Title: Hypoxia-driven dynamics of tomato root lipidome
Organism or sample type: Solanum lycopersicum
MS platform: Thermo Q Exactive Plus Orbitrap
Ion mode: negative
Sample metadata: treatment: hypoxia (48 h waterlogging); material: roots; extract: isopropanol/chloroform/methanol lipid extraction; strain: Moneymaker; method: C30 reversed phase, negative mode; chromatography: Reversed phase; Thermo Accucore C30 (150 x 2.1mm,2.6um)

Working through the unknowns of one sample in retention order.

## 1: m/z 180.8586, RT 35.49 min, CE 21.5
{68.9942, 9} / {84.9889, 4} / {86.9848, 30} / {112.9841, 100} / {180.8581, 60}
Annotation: Likely inorganic or metal-containing ion. The spectrum may be mixed.

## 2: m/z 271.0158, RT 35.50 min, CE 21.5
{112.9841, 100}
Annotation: Likely inorganic or metal-containing ion.

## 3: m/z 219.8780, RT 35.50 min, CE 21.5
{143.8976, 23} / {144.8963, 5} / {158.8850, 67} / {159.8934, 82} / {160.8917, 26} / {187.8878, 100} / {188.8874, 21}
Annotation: Likely inorganic or metal-containing ion.

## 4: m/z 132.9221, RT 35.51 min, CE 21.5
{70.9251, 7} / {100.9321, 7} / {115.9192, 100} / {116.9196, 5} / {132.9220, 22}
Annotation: Likely inorganic or metal-containing ion. This scan alone may not settle the call.

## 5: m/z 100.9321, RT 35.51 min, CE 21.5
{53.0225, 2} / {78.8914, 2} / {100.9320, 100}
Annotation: Likely inorganic or metal-containing ion. This scan alone may not settle the call.

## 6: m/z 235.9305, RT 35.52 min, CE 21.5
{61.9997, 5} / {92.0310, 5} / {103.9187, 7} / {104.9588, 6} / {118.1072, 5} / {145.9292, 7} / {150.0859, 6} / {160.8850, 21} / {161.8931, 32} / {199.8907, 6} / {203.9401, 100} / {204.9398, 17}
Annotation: Likely inorganic or metal-containing ion. The spectrum may be mixed.

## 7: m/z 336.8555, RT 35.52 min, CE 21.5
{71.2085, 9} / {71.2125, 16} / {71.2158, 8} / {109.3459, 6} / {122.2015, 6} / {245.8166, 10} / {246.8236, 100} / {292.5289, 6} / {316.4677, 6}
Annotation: Likely inorganic or metal-containing ion. This scan alone may not settle the call.

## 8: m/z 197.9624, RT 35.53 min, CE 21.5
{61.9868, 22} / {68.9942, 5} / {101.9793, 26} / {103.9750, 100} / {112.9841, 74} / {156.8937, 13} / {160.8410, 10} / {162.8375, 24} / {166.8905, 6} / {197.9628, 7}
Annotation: Likely inorganic or metal-containing ion.

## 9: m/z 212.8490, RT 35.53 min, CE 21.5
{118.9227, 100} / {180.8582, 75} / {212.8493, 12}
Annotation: Likely inorganic or metal-containing ion. The spectrum may be mixed.

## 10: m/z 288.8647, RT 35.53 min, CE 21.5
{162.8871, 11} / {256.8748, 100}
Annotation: Likely inorganic or metal-containing ion. This scan alone may not settle the call.

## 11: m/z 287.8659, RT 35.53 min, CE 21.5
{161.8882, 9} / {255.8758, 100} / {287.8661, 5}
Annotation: Likely inorganic or metal-containing ion. This scan alone may not settle the call.

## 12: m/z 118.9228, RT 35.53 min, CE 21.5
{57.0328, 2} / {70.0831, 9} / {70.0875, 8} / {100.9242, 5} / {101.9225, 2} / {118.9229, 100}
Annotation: Likely inorganic or metal-containing ion. The spectrum may be mixed.

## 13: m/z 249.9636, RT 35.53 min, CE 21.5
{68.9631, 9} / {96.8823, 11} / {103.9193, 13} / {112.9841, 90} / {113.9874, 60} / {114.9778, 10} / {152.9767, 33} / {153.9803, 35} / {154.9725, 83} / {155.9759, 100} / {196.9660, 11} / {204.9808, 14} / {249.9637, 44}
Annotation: Likely inorganic or metal-containing ion.

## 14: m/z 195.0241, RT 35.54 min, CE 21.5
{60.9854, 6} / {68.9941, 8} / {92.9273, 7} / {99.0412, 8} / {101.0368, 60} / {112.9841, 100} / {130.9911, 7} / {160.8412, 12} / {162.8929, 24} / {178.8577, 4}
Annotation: Likely inorganic or metal-containing ion. The spectrum may be mixed.

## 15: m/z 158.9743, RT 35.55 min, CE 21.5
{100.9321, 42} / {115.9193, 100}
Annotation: Likely inorganic or metal-containing ion.
